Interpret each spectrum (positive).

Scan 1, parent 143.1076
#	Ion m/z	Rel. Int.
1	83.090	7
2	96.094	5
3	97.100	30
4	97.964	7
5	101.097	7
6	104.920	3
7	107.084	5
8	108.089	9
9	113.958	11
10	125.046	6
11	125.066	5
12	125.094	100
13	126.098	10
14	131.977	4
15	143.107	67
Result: The ion is C8H15O2+. A better scan would help confirm this. tR 164 s.

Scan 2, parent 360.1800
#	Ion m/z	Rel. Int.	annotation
1	105.034	20	C7H5O+
2	109.066	11	C7H9O+
3	143.106	8	C8H15O2+
4	163.075	100	C10H11O2+
5	165.124	6
6	167.026	12
7	176.073	8
8	179.080	8
9	181.042	6
10	183.140	10	C11H19O2+
11	187.076	10	C12H11O2+
12	195.105	4
13	201.064	6
14	213.051	6
15	217.066	7
16	241.042	3
17	243.106	6
18	259.239	3
19	261.110	7	C15H17O4+
20	263.035	7
21	285.016	5
22	287.117	7
23	293.087	5
24	313.152	10
25	337.183	7
26	343.134	8
27	358.249	12
Result: Tentatively Di(propylene glycol) dibenzoate, CC(COCC(C)OC(=O)c1ccccc1)OC(=O)c1ccccc1 or a related isomer (C20H22O5, [M+NH4]+). A better scan would help confirm this. tR 165 s.
Chance of each structure for C20H22O5 [M+NH4]+: 0.26 Di(propylene glycol) dibenzoate, CC(COCC(C)OC(=O)c1ccccc1)OC(=O)c1ccccc1; 0.09 2-(2-benzoyloxypropoxy)propyl benzoate, CC(COC(=O)c1ccccc1)OCC(C)OC(=O)c1ccccc1; 0.08 2-(1-benzoyloxypropan-2-yloxy)propyl benzoate, CC(COC(=O)c1ccccc1)OC(C)COC(=O)c1ccccc1; 0.06 3-(3-benzoyloxypropoxy)propyl benzoate, O=C(OCCCOCCCOC(=O)c1ccccc1)c1ccccc1; 0.51 other

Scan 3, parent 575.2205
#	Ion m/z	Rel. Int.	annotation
1	97.065	4	C6H9O+
2	189.091	5	C12H13O2+
3	211.077	3
4	213.103	3
5	231.098	3
6	233.073	10
7	235.084	4
8	250.059	3
9	261.101	19
10	263.113	8	C11H19O7+
11	263.126	10
12	265.143	5
13	269.181	3
14	336.758	4
15	337.054	5
16	337.104	47
17	339.230	3
18	365.137	100
19	366.056	4
20	366.140	21
21	367.138	6
22	368.154	3
23	409.210	3
24	414.268	3
25	431.176	3
26	462.939	4
27	533.240	4
28	572.193	3
Result: Likely formula C31H36O9 ([M+Na]+, ion C31H36NaO9+). A better scan would help confirm this. tR 166 s.

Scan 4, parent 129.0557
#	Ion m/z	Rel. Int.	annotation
1	95.085	9
2	97.993	2
3	101.060	100	C5H9O2+
4	102.066	3
5	120.027	7
6	129.055	88	precursor
Result: Likely formula C6H8O3 ([M+H]+, ion C6H9O3+). tR 166 s.
Chance of each structure for C6H8O3 [M+H]+: 0.15 Furaneol, CC1=C(O)C(=O)C(C)O1; 0.04 5-hydroxy-3,4-dimethyl-3H-furan-2-one, CC1=C(O)OC(=O)C1C; 0.81 other

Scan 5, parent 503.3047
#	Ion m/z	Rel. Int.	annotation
1	89.018	4
2	89.062	34
3	131.074	4
4	133.039	5
5	133.086	62	C6H13O3+ (piece *CCOCCOCCO)
6	134.086	4
7	175.099	16
8	177.065	5
9	177.112	50	C8H17O4+ (piece *CCOCCOCCOCCO)
10	221.128	13
11	233.077	5
12	239.146	9	C17H19O+
13	261.074	5
14	261.111	8	C15H17O4+
15	265.167	13	C12H25O6+ (piece *CCOCCOCCOCCOCCOCCO)
16	267.165	9
17	283.179	13
18	287.134	4	C10H23O9+
19	293.143	4
20	327.168	5	C13H27O9+
21	327.194	7
22	337.102	5
23	353.215	4	C16H33O8+ (piece *CCOCCOCCOCCOCCOCCOCCOCCO)
24	415.257	8	C18H39O10+ (piece *OCCOCCOCCOCCOCCOCCOCCOCCOCCO)
25	416.266	5
26	417.281	4
27	459.280	8	C20H43O11+
28	503.309	100	precursor
Result: Likely undecaethylene glycol, OCCOCCOCCOCCOCCOCCOCCOCCOCCOCCOCCO (C22H46O12, [M+H]+). Class: Organooxygen compounds. tR 167 s.
Chance of each structure for C22H46O12 [M+H]+: 0.83 undecaethylene glycol, OCCOCCOCCOCCOCCOCCOCCOCCOCCOCCOCCO; 0.17 other

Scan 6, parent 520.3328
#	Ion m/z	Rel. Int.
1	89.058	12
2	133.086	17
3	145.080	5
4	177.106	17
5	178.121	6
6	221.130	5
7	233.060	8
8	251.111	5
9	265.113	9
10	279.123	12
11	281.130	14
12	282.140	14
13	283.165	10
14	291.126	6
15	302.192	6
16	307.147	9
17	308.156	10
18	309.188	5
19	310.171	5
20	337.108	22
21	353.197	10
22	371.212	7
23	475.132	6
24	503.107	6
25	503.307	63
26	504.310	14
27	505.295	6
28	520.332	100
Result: Tentative composition C22H50NO12+. A better scan would help confirm this. tR 167 s.

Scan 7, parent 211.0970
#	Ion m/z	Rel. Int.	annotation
1	95.080	6
2	105.000	12
3	105.035	30	C7H5O+ benzoyl
4	105.070	12	C8H9+
5	113.061	6	C6H9O2+
6	129.083	8
7	134.074	6
8	148.991	4
9	149.025	7	C8H5O3+
10	149.059	100	C9H9O2+ (piece *CCOC(=O)c1ccccc1)
11	150.065	6
12	151.104	5
13	169.080	7
14	175.150	6
15	179.015	6
16	187.009	5
17	193.097	5
18	193.126	6
19	194.097	5
20	206.002	1
21	211.094	28	precursor
Result: Likely 2-(2-Hydroxyethoxy)ethyl benzoate, O=C(OCCOCCO)c1ccccc1 (C11H14O4, [M+H]+). Class: Benzene and substituted derivatives. A better scan would help confirm this. tR 169 s.
Chance of each structure for C11H14O4 [M+H]+: 0.76 2-(2-Hydroxyethoxy)ethyl benzoate, O=C(OCCOCCO)c1ccccc1; 0.24 other

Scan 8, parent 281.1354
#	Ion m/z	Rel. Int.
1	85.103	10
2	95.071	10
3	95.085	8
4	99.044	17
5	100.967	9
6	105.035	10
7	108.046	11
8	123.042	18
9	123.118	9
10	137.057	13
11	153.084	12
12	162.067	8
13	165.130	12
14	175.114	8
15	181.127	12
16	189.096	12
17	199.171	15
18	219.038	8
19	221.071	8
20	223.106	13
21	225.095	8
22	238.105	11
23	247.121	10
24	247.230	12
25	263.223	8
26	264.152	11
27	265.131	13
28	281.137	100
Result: Small ions: 123.118 C9H15+, 85.103 C6H13+. tR 169 s.

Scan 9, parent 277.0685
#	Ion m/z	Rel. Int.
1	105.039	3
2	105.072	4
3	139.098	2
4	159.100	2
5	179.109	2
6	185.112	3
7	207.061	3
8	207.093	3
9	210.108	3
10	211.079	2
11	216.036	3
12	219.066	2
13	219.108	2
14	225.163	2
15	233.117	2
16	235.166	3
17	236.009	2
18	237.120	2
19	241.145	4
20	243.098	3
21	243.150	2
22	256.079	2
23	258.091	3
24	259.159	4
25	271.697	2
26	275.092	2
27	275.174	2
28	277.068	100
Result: The ion is C12H14NaO6+. This ion alone may not settle the call. tR 169 s.

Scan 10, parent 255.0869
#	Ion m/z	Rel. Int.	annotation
1	105.035	2
2	109.104	3
3	113.066	2
4	139.077	3
5	141.072	2
6	148.989	3
7	149.021	14
8	150.035	3
9	157.088	2
10	173.081	2
11	177.051	3
12	178.095	2
13	192.978	4
14	193.005	5
15	193.049	100	C10H9O4+
16	193.100	2
17	194.055	15
18	195.781	1
19	198.105	2
20	210.110	2
21	211.058	2
22	219.141	2
23	233.071	3
24	237.100	2
25	237.157	2
26	237.201	3
27	237.224	3
28	239.047	3
Result: Likely formula C12H14O6 ([M+H]+, ion C12H15O6+). A better scan would help confirm this. tR 170 s.
Chance of each structure for C12H14O6 [M+H]+: 0.13 Bis(2-Hydroxyethyl) terephthalate, O=C(OCCO)c1ccc(C(=O)OCCO)cc1; 0.05 4-[2-(2-hydroxyethoxy)ethoxycarbonyl]benzoic acid, O=C(O)c1ccc(C(=O)OCCOCCO)cc1; 0.04 bis(2-hydroxyethyl) benzene-1,2-dicarboxylate, O=C(OCCO)c1ccccc1C(=O)OCCO; 0.03 bis(1-hydroxyethyl) benzene-1,2-dicarboxylate, CC(O)OC(=O)c1ccccc1C(=O)OC(C)O; 0.75 other

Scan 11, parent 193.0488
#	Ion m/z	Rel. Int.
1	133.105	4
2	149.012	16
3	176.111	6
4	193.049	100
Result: Tentative composition C10H9O4+. A better scan would help confirm this. tR 170 s.

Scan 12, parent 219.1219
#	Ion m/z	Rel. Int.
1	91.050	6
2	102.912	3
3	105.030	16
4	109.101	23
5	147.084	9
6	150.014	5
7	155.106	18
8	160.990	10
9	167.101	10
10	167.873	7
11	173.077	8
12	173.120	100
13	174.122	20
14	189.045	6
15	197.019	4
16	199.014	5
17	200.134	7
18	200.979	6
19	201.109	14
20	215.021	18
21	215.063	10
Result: Tentative composition C10H19O5+. A better scan would help confirm this. tR 171 s.

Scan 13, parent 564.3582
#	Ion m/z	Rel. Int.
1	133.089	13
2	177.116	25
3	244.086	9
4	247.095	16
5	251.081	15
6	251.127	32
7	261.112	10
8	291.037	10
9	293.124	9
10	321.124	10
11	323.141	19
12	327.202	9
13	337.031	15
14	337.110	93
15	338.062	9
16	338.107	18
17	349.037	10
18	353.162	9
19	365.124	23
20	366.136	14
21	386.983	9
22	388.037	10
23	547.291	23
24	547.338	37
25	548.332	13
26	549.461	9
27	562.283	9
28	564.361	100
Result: Tentative composition C24H54NO13+. A better scan would help confirm this. tR 172 s.

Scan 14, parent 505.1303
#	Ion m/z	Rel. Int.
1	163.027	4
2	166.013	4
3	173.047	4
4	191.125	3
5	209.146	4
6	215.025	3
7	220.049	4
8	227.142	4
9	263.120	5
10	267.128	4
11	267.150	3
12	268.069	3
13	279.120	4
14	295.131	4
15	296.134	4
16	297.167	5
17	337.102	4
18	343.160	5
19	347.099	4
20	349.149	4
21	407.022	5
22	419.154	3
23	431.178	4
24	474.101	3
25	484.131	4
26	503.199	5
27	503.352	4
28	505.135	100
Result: The ion is C22H26NaO12+. This ion alone may not settle the call. tR 173 s.

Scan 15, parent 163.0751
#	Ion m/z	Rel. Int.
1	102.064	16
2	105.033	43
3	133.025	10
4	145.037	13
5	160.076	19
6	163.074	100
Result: Likely formula C10H10O2 ([M+H]+, ion C10H11O2+). tR 173 s.

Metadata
Organism or sample type: Homo sapiens
Instrument: maXis
Run details: material: skin swab; extract: 80% methanol; clinical group: deceased; method: reverse phase C18, positive ESI, maXis II; treatment: decomposition of donor body outdoors
Title: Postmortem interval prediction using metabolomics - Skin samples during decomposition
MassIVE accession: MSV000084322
